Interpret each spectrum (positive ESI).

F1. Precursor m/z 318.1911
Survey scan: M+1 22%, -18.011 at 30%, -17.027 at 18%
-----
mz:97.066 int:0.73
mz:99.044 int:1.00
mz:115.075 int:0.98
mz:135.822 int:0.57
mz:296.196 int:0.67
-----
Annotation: Ion formula C15H28NO6+; adduct and structure open. A better scan would help confirm this. Elutes at 1130 s. Energy setting: 30.
Peak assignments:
- 97.066 = C6H9O+
- 99.044 = C5H7O2+
- 115.075 = C6H11O2+

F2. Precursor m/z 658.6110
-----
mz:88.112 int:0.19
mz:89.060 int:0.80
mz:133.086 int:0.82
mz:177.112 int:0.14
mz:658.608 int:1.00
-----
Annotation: A weak lead: Cer 41:1;O2, C41H81NO3, [M+Na]+. The spectrum may be mixed. Elutes at 1130 s. Energy setting: 30.
Peak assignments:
- 88.112 = C5H14N+
- 658.608 = C41H81NNaO3+ precursor

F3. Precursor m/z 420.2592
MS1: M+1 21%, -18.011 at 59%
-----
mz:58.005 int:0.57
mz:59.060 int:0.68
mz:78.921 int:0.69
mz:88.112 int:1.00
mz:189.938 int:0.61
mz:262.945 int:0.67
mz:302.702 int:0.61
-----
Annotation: Best ion formula, uncertain: C20H38NO8+. Another ion of the same compound would help confirm this. Much of the strong signal is not assigned to this ion. Elutes at 1130 s. Energy setting: 30.

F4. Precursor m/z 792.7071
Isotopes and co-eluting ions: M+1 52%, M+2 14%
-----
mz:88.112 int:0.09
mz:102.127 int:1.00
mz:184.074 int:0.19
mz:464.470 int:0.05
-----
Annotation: Best ion formula, uncertain: C49H94NO6+. Elutes at 1130 s. Energy setting: 30.
Peak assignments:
- 88.112 = C5H14N+
- 102.127 = C6H16N+

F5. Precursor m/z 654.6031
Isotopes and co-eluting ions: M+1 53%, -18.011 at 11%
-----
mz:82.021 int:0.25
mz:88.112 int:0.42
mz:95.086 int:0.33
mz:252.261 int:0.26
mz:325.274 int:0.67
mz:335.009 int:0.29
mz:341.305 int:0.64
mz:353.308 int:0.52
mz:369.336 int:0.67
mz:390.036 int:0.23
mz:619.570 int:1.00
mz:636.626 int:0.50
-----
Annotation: Ion formula C40H80NO5+; adduct and structure open. Class: Glycerolipids. Elutes at 1130 s. Energy setting: 30.
Peak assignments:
- 95.086 = C7H11+
- 325.274 = C20H37O3+
- 341.305 = C21H41O3+
- 353.308 = C25H39N+•
- 369.336 = C23H45O3+

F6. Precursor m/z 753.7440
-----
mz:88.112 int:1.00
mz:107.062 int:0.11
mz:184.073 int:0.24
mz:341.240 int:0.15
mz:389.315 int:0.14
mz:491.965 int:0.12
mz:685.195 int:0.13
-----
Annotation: Low-mass fragments fit 88.112 C5H14N+. Tentative formulas, best first: C47H97N2O4+ (score 0.31, explains 57%). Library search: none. The spectrum may be mixed. Elutes at 1130 s. Energy setting: 30.

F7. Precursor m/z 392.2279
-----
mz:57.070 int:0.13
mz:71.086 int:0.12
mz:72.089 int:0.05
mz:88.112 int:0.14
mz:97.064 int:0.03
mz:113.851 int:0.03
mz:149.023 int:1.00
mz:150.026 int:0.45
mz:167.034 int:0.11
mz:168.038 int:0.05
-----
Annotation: Best ion formula, uncertain: C18H34NO8+. Another ion of the same compound would help confirm this. The spectrum may be mixed. Elutes at 1130 s. Energy setting: 30.
Peak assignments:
- 57.070 = C4H9+
- 71.086 = C5H11+
- 88.112 = C5H14N+
- 149.023 = C8H5O3+
- 167.034 = C8H7O4+

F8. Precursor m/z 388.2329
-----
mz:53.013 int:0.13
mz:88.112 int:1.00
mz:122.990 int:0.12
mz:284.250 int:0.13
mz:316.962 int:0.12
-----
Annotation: Best ion formula, uncertain: C19H34NO7+. A better scan would help confirm this. The spectrum may be mixed. Elutes at 1131 s. Energy setting: 30.
Peak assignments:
- 88.112 = C5H14N+

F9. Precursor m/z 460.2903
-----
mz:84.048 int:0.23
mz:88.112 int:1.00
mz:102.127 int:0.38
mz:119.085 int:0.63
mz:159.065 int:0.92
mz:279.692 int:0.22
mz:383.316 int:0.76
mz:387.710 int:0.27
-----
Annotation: Low-mass fragments fit 159.065 C7H11O4+, 119.085 C9H11+, 102.127 C6H16N+, 88.112 C5H14N+. No confident formula. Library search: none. The spectrum may be mixed. Elutes at 1131 s. Energy setting: 30.

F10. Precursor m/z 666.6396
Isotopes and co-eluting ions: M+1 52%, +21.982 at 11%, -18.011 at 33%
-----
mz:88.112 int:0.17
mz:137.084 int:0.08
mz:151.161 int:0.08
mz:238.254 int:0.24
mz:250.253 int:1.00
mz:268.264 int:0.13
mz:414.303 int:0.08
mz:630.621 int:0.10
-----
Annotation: Probably Cer 42:1;O3, C42H83NO4, as [M+H]+. Elutes at 1131 s. Energy setting: 30.
Peak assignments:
- 88.112 = C5H14N+
- 250.253 = C17H32N+
- 268.264 = C17H34NO+

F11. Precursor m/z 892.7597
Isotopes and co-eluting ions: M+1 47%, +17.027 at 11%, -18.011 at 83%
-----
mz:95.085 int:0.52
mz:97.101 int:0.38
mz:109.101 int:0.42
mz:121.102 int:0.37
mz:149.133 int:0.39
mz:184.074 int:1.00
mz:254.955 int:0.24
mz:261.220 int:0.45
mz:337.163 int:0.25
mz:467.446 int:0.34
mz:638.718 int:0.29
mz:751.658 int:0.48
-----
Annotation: Low-mass fragments fit 109.101 C8H13+, 97.101 C7H13+, 95.085 C7H11+. No confident formula. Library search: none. Elutes at 1132 s. Energy setting: 30.

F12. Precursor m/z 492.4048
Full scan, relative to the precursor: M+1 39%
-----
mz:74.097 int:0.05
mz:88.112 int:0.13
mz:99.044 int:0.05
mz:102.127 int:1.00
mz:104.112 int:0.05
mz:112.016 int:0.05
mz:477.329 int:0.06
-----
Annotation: Best ion formula, uncertain: C30H54NO4+. A better scan would help confirm this. Elutes at 1132 s. Energy setting: 30.
Peak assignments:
- 74.097 = C4H12N+
- 88.112 = C5H14N+
- 99.044 = C5H7O2+
- 102.127 = C6H16N+

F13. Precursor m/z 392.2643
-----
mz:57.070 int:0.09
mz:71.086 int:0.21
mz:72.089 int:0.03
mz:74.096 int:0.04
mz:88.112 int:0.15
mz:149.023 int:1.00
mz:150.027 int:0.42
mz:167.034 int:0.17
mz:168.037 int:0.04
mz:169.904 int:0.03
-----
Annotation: Best ion formula, uncertain: C19H38NO7+. Another ion of the same compound would help confirm this. The spectrum may be mixed. Elutes at 1132 s. Energy setting: 30.
Peak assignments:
- 57.070 = C4H9+
- 71.086 = C5H11+
- 88.112 = C5H14N+
- 149.023 = C8H5O3+
- 167.034 = C8H7O4+

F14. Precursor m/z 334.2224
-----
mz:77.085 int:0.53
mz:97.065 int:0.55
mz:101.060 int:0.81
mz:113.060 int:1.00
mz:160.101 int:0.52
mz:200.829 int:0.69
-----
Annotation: Ion formula C16H32NO6+; adduct and structure open. A better scan would help confirm this. The spectrum may be mixed. Elutes at 1132 s. Energy setting: 30.
Peak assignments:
- 97.065 = C6H9O+
- 101.060 = C5H9O2+
- 113.060 = C6H9O2+

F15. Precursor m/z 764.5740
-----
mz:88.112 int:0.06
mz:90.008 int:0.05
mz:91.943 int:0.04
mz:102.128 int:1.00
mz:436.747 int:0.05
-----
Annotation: Low-mass fragments fit 102.128 C6H16N+, 88.112 C5H14N+. No confident formula. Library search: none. The spectrum may be mixed. Elutes at 1132 s. Energy setting: 30.

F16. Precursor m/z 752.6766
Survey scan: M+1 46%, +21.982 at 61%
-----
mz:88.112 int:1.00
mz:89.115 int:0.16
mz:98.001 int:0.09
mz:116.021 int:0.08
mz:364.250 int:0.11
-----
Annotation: Best ion formula, uncertain: C46H90NO6+. A better scan would help confirm this. Elutes at 1132 s. Energy setting: 30.

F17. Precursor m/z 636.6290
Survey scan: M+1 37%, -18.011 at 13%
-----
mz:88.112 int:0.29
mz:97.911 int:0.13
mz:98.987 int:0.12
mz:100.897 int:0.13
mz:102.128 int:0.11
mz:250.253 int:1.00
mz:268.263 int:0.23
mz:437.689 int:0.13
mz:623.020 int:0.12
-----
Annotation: C41H82NO3+; most likely C41H81NO3 as [M+H]+. No structure assigned. Class: Sphingolipids. Elutes at 1133 s. Energy setting: 30.
Peak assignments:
- 88.112 = C5H14N+
- 102.128 = C6H16N+
- 250.253 = C17H32N+
- 268.263 = C17H34NO+

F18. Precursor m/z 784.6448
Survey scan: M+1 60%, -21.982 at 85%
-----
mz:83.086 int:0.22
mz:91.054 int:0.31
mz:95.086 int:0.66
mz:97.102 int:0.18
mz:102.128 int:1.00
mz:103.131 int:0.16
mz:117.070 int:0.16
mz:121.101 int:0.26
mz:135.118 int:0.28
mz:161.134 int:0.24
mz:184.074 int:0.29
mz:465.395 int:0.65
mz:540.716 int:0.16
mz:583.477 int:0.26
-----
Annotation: Best ion formula, uncertain: C49H86NO6+. Elutes at 1133 s. Energy setting: 30.
Peak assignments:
- 83.086 = C6H11+
- 91.054 = C7H7+
- 95.086 = C7H11+
- 97.102 = C7H13+
- 117.070 = C9H9+
- 121.101 = C9H13+
- 184.074 = C9H12O4+•
- 465.395 = C32H51NO+•

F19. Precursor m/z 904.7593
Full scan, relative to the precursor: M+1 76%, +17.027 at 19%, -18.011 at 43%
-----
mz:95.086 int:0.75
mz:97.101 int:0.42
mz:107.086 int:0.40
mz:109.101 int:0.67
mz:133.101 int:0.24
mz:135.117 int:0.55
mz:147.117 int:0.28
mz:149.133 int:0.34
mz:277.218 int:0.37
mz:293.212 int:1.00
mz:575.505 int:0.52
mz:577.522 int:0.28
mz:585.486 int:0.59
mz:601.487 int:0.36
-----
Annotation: Best ion formula, uncertain: C55H102NO8+. This spectrum alone may not be enough to confirm it. Elutes at 1133 s. Energy setting: 30.
Peak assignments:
- 95.086 = C7H11+
- 97.101 = C7H13+
- 107.086 = C8H11+
- 109.101 = C8H13+
- 133.101 = C10H13+
- 135.117 = C10H15+
- 147.117 = C11H15+
- 149.133 = C11H17+
- 585.486 = C38H65O4+

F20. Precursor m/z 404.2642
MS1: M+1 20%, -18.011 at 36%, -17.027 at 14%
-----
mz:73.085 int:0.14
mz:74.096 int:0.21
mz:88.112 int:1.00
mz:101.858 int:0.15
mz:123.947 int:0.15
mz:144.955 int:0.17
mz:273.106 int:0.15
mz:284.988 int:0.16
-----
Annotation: Best ion formula, uncertain: C20H38NO7+. A better scan would help confirm this. Elutes at 1133 s. Energy setting: 30.
Peak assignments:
- 74.096 = C4H12N+
- 88.112 = C5H14N+

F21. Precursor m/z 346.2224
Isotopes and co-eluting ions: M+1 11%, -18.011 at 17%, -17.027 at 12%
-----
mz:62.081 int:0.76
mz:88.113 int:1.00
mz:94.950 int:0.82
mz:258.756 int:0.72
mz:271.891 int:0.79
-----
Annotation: Best ion formula, uncertain: C17H32NO6+. A better scan would help confirm this. Much of the strong signal is not assigned to this ion. Elutes at 1133 s. Energy setting: 30.

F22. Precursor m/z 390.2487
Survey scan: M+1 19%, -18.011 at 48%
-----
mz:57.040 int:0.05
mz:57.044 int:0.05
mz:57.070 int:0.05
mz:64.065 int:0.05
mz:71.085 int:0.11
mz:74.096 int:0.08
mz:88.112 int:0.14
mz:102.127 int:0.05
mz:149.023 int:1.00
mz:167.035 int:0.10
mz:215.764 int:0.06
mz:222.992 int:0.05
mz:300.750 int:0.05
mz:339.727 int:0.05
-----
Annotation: Best ion formula, uncertain: C19H36NO7+. Another ion of the same compound would help confirm this. Elutes at 1133 s. Energy setting: 30.
Peak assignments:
- 57.070 = C4H9+
- 71.085 = C5H11+
- 74.096 = C4H12N+
- 88.112 = C5H14N+
- 102.127 = C6H16N+
- 149.023 = C8H5O3+

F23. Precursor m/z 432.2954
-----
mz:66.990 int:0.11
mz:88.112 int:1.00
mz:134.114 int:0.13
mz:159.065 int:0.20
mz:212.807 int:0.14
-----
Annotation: Best ion formula, uncertain: C22H42NO7+. A better scan would help confirm this. The spectrum may be mixed. Elutes at 1133 s. Energy setting: 30.
Peak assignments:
- 88.112 = C5H14N+
- 159.065 = C7H11O4+

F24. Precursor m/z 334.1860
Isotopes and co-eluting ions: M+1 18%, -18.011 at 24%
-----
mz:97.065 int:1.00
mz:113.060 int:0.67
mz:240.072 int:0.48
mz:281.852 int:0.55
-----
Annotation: Best ion formula, uncertain: C15H28NO7+. A better scan would help confirm this. Elutes at 1133 s. Energy setting: 30.
Peak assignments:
- 97.065 = C6H9O+
- 113.060 = C6H9O2+

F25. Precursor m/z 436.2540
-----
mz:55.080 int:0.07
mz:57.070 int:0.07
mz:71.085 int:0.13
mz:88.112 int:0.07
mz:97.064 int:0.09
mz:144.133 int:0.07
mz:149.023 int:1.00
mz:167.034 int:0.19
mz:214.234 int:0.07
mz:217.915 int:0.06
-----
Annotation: Low-mass fragments fit 88.112 C5H14N+, 71.085 C5H11+, 57.070 C4H9+. No confident formula. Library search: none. The spectrum may be mixed. Elutes at 1134 s. Energy setting: 30.

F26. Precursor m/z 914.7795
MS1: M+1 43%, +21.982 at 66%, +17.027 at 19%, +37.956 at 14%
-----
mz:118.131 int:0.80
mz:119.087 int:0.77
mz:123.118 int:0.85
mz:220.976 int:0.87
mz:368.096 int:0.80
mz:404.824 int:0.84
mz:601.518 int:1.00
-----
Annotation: Best ion formula, uncertain: C57H104NO7+. A better scan would help confirm this. Much of the strong signal is not assigned to this ion. Elutes at 1134 s. Energy setting: 30.

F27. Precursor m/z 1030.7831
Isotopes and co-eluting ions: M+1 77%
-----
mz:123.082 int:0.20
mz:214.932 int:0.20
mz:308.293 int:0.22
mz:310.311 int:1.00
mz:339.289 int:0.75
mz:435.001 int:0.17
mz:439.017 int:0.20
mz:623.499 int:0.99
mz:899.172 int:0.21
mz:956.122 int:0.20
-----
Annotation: Best ion formula, uncertain: C61H109NO9P+. Elutes at 1134 s. Energy setting: 30.
Ranked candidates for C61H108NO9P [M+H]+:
- 8% CCC=CCC=CCC=CCC=CCC=CCCCC(=O)OC(COC(=O)CCCCC=CCCCCCCCCCCC)COP(=O)(O)OCCNC(=O)CCCCCCCCCCCCCCCCC
- 5% CCC=CCC=CCC=CCC=CCC=CCCCC(=O)OCC(COP(=O)(O)OCCNC(=O)CCCCCCCCCCCCCCCCC)OC(=O)CCCCCCCC=CCCCCCCCC
- 5% CCC=CCC=CCC=CCC=CCC=CCCCC(=O)OCC(COP(=O)(O)OCCNC(=O)CCCCCCCCCCCCCCCCC)OC(=O)CCCCCCCCCC=CCCCCCC
- 5% CCC=CCC=CCC=CCC=CCC=CCCCC(=O)OCC(COP(=O)(O)OCCNC(=O)CCCCCCCCCCCCCCCCC)OC(=O)CCCCC=CCCCCCCCCCCC
- 4% CCC=CCC=CCC=CCC=CCC=CCCCC(=O)OC(COC(=O)CCCCCCCC=CCCCCCCCC)COP(=O)(O)OCCNC(=O)CCCCCCCCCCCCCCCCC
- 73% not listed
Peak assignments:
- 310.311 = C20H40NO+
- 339.289 = C21H39O3+
- 623.499 = C34H72O7P+

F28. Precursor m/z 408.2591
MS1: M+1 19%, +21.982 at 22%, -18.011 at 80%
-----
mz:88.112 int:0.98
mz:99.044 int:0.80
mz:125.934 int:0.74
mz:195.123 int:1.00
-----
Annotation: Best ion formula, uncertain: C19H38NO8+. A better scan would help confirm this. Elutes at 1135 s. Energy setting: 30.
Peak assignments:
- 88.112 = C5H14N+
- 99.044 = C5H7O2+

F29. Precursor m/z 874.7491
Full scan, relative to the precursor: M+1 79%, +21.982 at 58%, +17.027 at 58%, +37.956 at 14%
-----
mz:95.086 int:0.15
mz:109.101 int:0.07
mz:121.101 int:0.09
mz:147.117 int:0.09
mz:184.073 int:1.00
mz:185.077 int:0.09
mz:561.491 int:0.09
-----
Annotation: Low-mass fragments fit 147.117 C11H15+, 121.101 C9H13+, 109.101 C8H13+, 95.086 C7H11+. No confident formula. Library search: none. Elutes at 1135 s. Energy setting: 30.

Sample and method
Organism: Caenorhabditis elegans
Acquired on: Thermo Orbitrap ID-X Tribrid
Sample: genotype: wild type; method: positive mode lipidomics, C18; material: whole worms (day 1 adults); time: day 1 adult; medium: NGM plates with OP50, 51 mM NaCl; sample source: C.Elegans tissue
Data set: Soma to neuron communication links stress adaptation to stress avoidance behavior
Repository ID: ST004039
